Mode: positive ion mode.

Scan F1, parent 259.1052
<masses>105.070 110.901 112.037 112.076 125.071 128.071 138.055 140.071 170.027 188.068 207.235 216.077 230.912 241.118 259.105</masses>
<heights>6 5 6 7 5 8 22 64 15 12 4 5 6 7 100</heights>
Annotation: C12H16N2NaO3+; most likely C12H16N2O3 as [M+Na]+. No structure assigned. A better scan would help confirm this. Retention time: 368 s.
Peak assignments: m/z 105.070 C8H9+; m/z 112.037 C3H7NNaO2+; m/z 112.076 C6H10NO+; m/z 125.071 C6H9N2O+; m/z 128.071 C6H10NO2+; m/z 138.055 C7H8NO2+; m/z 140.071 C7H10NO2+; m/z 188.068 C9H11NNaO2+ (loss of C3H5NO); m/z 259.105 precursor

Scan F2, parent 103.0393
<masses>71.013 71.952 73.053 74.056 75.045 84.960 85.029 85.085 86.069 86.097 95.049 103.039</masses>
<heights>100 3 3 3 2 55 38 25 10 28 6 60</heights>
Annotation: Precursor loses H2O to 85.029, CH4O to 71.013. By mass alone: 85.029 C4H5O2+, 71.013 C3H3O2+. No confident formula. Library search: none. Retention time: 369 s.

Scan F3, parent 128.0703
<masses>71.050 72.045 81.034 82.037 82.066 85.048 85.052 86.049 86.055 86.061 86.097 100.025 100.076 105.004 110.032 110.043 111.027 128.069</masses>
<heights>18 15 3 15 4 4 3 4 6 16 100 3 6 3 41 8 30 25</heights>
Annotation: Composition C6H10NO2+; not identified further. A better scan would help confirm this. Retention time: 370 s.

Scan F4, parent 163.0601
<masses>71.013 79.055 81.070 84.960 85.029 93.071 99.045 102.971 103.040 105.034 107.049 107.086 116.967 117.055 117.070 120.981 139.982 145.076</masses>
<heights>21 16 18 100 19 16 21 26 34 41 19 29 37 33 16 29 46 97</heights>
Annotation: Composition C6H11O5+; not identified further. Some main peaks are unassigned, so the spectrum may be mixed. Retention time: 371 s.

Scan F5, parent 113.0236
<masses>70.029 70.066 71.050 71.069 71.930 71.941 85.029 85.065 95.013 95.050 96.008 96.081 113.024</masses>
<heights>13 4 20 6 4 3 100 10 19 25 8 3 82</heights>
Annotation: Ion formula probably C5H5O3+. Retention time: 371 s.
Peak assignments: m/z 85.029 C4H5O2+ (loss of CO); m/z 95.013 C5H3O2+ (loss of H2O); m/z 113.024 precursor

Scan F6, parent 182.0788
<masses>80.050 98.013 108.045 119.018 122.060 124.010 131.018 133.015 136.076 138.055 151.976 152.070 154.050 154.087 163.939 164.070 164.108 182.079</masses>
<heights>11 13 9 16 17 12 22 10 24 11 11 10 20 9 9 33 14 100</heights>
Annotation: Composition C7H13NNaO3+; not identified further. This ion alone may not settle the call. Retention time: 372 s.

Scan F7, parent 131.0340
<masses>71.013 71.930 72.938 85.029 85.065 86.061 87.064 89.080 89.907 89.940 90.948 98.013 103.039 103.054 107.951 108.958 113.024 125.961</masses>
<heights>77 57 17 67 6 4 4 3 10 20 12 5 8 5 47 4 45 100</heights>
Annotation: C5H7O4+; most likely C5H6O4 as [M+H]+. No structure assigned. Some main peaks are unassigned, so the spectrum may be mixed. Retention time: 373 s.

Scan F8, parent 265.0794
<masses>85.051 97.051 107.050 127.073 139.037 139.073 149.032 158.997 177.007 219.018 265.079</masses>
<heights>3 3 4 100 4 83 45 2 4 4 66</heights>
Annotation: Composition C10H14N2NaO5+; not identified further. Likely class: Pyrimidine nucleosides. Retention time: 373 s.
Peak assignments: m/z 139.037 C5H8NaO3+; m/z 149.032 C5H6N2NaO2+; m/z 265.079 precursor

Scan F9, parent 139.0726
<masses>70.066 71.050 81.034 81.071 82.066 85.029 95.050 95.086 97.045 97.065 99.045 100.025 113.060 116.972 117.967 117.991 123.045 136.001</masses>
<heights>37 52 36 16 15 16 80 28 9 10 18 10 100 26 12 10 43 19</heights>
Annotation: Ion formula probably C4H7N6+. May be an in-source fragment. Some main peaks are unassigned, so the spectrum may be mixed. Retention time: 376 s.

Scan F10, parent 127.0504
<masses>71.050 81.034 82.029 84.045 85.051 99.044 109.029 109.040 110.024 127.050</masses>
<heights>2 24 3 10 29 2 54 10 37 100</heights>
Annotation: Composition C5H7N2O2+; not identified further. Retention time: 377 s.

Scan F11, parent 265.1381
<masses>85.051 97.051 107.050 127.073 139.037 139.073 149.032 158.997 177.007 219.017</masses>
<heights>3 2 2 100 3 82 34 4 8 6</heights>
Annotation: [M+H]+ of C7H12N12; a weak lead is Nc1nc(N)nc(NCNc2nc(N)nc(N)n2)n1 or something close to it. Retention time: 377 s.
Chance of each structure for C7H12N12 [M+H]+: Nc1nc(N)nc(NCNc2nc(N)nc(N)n2)n1 0.41; not listed 0.59

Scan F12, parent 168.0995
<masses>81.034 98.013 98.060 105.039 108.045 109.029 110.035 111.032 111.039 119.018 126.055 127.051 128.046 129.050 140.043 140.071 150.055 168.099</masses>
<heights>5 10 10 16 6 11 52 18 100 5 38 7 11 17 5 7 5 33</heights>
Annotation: Composition C7H15NNaO2+; not identified further. This ion alone may not settle the call. Retention time: 378 s.

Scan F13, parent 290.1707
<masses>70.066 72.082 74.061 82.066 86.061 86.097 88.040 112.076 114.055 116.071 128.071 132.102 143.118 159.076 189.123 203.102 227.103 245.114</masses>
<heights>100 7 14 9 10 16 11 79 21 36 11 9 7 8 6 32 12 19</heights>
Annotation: Ion formula probably C12H24N3O5+. Retention time: 378 s.
Peak assignments: m/z 70.066 C4H8N+; m/z 72.082 C4H10N+; m/z 74.061 C3H8NO+; m/z 82.066 C5H8N+; m/z 86.061 C4H8NO+; m/z 86.097 C5H12N+; m/z 88.040 C3H6NO2+; m/z 112.076 C6H10NO+; m/z 114.055 C5H8NO2+; m/z 116.071 C5H10NO2+; m/z 128.071 C6H10NO2+; m/z 132.102 C6H14NO2+; m/z 143.118 C7H15N2O+; m/z 159.076 C6H11N2O3+; m/z 189.123 C8H17N2O3+; m/z 203.102 C8H15N2O4+ (loss of C4H9NO); m/z 227.103 C10H15N2O4+ (loss of C2H9NO); m/z 245.114 C10H17N2O5+ (loss of C2H7N)

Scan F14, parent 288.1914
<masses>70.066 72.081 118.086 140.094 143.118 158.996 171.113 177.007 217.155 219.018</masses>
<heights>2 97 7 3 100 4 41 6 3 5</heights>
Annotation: Likely Ala-Val-Val, CC(N)C(=O)NC(C(=O)NC(C(=O)O)C(C)C)C(C)C or a close isomer (C13H25N3O4, [M+H]+). Likely class: Polypeptides. Retention time: 378 s.
Chance of each structure for C13H25N3O4 [M+H]+: Ala-Val-Val, CC(N)C(=O)NC(C(=O)NC(C(=O)O)C(C)C)C(C)C 0.70; not listed 0.30
Peak assignments: m/z 72.081 C4H10N+; m/z 118.086 C5H12NO2+; m/z 143.118 C7H15N2O+; m/z 171.113 C8H15N2O2+

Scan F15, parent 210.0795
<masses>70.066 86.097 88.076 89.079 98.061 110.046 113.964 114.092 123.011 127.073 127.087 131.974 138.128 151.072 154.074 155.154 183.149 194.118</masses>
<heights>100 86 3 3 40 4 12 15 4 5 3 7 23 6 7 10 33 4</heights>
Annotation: Ion formula probably C7H16NO4S+. Retention time: 379 s.
Chance of each structure for C7H15NO4S [M+H]+: 3[N-Morpholino]propane sulfonic acid, O=S(=O)(O)CCCN1CCOCC1 0.18; not listed 0.82
Peak assignments: m/z 70.066 C4H8N+; m/z 86.097 C5H12N+; m/z 98.061 C5H8NO+; m/z 114.092 C6H12NO+ (loss of CH4O3S); m/z 123.011 C3H7O3S+ (loss of C4H9NO)

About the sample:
Source given for the study: Streptomyces
Acquired on: Q Exactive
Run details: extract: methanol
Dataset: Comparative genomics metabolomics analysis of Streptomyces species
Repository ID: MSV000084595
